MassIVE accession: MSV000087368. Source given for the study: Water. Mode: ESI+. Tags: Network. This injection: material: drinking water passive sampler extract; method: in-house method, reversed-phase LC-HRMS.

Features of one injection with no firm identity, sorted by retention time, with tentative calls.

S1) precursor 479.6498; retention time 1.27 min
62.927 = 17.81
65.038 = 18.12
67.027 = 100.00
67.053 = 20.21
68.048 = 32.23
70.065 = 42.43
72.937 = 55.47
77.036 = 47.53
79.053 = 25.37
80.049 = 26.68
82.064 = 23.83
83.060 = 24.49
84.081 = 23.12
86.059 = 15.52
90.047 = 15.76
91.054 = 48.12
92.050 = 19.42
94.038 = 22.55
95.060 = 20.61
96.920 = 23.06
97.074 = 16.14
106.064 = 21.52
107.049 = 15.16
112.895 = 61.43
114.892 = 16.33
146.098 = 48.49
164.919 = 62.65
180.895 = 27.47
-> Fragments with one fitting formula: 107.049 C7H7O+, 95.060 C5H7N2+, 92.050 C6H6N+, 84.081 C5H10N+, 70.065 C4H8N+.

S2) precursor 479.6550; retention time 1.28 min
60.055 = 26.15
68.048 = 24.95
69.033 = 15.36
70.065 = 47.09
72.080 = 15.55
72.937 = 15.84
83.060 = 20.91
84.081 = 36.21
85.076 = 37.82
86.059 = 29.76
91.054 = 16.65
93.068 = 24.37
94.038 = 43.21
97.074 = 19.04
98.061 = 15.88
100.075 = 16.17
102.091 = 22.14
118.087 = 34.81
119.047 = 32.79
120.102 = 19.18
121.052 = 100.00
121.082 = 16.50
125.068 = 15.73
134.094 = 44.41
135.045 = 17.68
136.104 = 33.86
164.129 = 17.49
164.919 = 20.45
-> Fragments with one fitting formula: 120.102 C5H14NO2+, 102.091 C5H12NO+, 85.076 C4H9N2+, 84.081 C5H10N+, 70.065 C4H8N+.

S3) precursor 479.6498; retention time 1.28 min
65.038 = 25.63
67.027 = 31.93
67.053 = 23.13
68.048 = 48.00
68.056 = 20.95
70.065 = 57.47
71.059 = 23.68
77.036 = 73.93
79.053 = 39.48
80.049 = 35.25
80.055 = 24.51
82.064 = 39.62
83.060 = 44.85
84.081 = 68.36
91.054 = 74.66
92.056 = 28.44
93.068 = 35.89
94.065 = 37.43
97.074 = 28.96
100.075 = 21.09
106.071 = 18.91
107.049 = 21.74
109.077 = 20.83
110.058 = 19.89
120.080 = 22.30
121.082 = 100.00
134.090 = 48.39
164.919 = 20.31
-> Fragments with one fitting formula: 107.049 C7H7O+, 94.065 C6H8N+, 84.081 C5H10N+, 70.065 C4H8N+.

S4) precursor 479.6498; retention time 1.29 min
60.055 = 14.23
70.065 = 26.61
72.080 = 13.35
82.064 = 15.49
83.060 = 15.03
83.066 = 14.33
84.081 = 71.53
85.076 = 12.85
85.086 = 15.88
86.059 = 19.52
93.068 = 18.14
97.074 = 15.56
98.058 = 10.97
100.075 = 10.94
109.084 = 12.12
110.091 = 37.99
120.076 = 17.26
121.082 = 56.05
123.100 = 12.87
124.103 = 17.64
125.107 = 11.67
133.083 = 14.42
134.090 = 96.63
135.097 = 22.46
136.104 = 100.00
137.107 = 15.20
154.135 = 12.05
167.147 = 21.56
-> Fragments with one fitting formula: 125.107 C7H13N2+, 85.076 C4H9N2+, 84.081 C5H10N+, 70.065 C4H8N+.

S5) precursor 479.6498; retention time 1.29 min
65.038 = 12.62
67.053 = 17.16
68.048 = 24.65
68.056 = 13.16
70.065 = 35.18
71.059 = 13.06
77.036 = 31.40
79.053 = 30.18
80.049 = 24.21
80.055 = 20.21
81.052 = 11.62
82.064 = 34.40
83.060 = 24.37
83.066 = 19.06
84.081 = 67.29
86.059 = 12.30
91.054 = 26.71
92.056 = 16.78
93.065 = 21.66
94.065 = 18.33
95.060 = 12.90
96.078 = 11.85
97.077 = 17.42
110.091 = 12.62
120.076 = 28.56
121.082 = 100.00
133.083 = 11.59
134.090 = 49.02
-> Fragments with one fitting formula: 95.060 C5H7N2+, 94.065 C6H8N+, 84.081 C5H10N+, 70.065 C4H8N+.

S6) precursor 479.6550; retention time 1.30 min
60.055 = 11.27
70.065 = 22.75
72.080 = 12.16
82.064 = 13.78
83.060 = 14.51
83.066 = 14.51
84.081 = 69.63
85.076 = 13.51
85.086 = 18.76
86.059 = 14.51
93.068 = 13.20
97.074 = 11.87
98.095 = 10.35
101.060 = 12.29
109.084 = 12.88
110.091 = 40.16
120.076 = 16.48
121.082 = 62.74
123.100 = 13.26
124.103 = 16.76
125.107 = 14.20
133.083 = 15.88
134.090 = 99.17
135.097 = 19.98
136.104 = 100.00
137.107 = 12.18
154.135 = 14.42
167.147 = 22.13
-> Fragments with one fitting formula: 125.107 C7H13N2+, 101.060 C5H9O2+, 85.076 C4H9N2+, 84.081 C5H10N+, 70.065 C4H8N+.

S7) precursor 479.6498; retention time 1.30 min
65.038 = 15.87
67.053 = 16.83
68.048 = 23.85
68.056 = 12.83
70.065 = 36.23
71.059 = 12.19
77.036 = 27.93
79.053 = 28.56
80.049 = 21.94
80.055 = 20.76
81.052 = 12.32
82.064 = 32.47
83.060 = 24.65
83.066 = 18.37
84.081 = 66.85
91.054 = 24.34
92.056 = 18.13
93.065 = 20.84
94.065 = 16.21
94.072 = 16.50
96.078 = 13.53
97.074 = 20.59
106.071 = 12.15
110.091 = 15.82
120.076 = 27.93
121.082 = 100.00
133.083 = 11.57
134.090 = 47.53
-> Fragments with one fitting formula: 94.065 C6H8N+, 84.081 C5H10N+, 70.065 C4H8N+.

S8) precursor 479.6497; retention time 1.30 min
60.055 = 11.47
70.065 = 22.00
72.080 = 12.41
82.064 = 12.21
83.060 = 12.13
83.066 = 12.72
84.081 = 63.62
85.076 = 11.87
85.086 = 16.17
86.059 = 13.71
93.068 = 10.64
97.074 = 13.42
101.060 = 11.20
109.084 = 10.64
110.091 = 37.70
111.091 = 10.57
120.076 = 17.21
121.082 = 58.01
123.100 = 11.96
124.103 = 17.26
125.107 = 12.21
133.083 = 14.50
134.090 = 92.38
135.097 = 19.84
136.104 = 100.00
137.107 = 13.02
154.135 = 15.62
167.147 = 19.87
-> Fragments with one fitting formula: 125.107 C7H13N2+, 101.060 C5H9O2+, 85.076 C4H9N2+, 84.081 C5H10N+, 70.065 C4H8N+.

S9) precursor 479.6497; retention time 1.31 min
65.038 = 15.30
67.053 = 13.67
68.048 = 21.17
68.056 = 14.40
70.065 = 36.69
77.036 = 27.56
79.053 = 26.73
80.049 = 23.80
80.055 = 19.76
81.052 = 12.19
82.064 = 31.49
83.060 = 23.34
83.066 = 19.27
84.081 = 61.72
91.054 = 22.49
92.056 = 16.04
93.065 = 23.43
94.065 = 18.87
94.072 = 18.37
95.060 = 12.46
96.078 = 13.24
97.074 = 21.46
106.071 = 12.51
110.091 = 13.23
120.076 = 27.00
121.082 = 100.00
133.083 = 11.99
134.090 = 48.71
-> Fragments with one fitting formula: 95.060 C5H7N2+, 94.065 C6H8N+, 84.081 C5H10N+, 70.065 C4H8N+.

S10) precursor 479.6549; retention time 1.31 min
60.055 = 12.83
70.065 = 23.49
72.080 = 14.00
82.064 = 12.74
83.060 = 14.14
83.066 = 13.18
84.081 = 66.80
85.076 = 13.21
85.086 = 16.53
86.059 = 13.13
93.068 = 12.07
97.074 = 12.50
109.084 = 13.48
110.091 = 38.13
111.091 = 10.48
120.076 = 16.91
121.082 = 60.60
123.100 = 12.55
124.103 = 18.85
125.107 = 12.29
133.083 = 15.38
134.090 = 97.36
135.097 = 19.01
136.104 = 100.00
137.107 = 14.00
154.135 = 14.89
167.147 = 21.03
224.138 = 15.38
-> Fragments with one fitting formula: 125.107 C7H13N2+, 85.076 C4H9N2+, 84.081 C5H10N+, 70.065 C4H8N+.

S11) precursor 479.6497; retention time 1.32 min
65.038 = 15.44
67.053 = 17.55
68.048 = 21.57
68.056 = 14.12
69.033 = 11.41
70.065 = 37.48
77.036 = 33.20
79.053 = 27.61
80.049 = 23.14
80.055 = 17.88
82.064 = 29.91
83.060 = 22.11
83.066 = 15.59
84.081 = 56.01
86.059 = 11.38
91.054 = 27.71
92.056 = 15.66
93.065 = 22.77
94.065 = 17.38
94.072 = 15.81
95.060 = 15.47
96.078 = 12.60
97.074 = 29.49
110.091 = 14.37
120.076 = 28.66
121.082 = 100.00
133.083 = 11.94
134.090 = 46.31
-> Fragments with one fitting formula: 95.060 C5H7N2+, 94.065 C6H8N+, 84.081 C5H10N+, 70.065 C4H8N+.

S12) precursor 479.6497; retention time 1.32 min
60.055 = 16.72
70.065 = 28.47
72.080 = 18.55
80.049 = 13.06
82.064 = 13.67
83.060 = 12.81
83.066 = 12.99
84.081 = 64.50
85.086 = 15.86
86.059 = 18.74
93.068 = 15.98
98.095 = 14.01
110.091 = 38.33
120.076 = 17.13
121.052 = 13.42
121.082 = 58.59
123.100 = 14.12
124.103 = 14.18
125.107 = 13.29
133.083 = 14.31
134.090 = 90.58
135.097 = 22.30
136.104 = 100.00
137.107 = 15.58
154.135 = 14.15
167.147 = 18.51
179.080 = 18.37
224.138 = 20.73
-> Fragments with one fitting formula: 125.107 C7H13N2+, 84.081 C5H10N+, 70.065 C4H8N+.

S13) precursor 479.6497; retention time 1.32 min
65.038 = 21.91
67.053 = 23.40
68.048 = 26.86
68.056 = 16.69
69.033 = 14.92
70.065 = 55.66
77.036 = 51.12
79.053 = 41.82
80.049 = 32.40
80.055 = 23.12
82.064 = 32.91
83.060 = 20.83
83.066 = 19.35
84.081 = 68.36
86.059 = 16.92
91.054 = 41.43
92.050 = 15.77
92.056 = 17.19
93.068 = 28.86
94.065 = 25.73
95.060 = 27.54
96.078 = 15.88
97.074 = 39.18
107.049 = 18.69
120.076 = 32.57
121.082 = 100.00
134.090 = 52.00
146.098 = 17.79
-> Fragments with one fitting formula: 107.049 C7H7O+, 95.060 C5H7N2+, 94.065 C6H8N+, 92.050 C6H6N+, 84.081 C5H10N+, 70.065 C4H8N+.

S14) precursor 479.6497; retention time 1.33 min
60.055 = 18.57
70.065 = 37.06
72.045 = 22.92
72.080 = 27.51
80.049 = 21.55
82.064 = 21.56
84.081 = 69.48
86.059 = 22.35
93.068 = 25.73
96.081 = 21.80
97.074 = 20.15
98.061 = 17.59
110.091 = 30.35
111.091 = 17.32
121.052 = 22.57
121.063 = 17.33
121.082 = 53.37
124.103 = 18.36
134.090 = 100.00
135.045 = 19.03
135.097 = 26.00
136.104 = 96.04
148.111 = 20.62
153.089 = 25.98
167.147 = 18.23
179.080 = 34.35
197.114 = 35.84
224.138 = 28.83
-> Fragments with one fitting formula: 96.081 C6H10N+, 84.081 C5H10N+, 72.045 C3H6NO+, 70.065 C4H8N+.

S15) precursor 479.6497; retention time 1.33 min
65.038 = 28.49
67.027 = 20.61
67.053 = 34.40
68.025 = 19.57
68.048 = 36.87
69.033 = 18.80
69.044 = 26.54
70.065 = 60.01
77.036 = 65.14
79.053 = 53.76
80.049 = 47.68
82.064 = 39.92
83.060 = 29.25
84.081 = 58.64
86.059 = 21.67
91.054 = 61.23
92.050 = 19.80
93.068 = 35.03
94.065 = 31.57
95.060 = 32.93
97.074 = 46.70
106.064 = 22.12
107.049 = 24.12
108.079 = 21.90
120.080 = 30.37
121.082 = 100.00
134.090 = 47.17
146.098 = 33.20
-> Fragments with one fitting formula: 107.049 C7H7O+, 95.060 C5H7N2+, 94.065 C6H8N+, 92.050 C6H6N+, 84.081 C5H10N+, 70.065 C4H8N+.
